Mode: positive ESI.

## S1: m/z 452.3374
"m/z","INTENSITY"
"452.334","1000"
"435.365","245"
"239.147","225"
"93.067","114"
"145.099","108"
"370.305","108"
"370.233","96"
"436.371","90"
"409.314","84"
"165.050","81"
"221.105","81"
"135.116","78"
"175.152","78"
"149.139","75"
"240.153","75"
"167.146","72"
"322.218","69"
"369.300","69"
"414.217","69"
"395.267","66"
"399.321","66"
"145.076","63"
Ion formula probably C24H47NNaO5+. This ion alone may not settle the call. tR 439 s.

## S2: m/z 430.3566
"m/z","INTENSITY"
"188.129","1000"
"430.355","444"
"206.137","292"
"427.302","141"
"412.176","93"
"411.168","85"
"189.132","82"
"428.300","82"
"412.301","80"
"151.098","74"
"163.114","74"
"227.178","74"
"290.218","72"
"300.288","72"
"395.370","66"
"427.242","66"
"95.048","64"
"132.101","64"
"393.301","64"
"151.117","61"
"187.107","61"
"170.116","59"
Ion formula probably C24H48NO5+. This scan alone may not settle the call. tR 439 s.
Peak formulas, by exact mass: 430.355: C24H48NO5+ (precursor); 300.288: C18H38NO2+; 227.178: C17H23+; 206.137: C9H20NO4+; 188.129: C9H18NO3+; 170.116: C9H16NO2+; 132.101: C6H14NO2+; 95.048: C6H7O+

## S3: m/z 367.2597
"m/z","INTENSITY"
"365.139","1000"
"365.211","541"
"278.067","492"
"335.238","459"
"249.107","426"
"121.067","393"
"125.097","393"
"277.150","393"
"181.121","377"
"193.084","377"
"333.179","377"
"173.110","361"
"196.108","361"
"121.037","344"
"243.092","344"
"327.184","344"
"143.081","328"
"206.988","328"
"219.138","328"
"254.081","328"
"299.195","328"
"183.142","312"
Ion formula C18H36N2NaO4+; adduct and structure open. This ion alone may not settle the call. tR 268 s.

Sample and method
Organism or sample type: Homo sapiens
Acquired on: maXis
Material: skin swab
Study: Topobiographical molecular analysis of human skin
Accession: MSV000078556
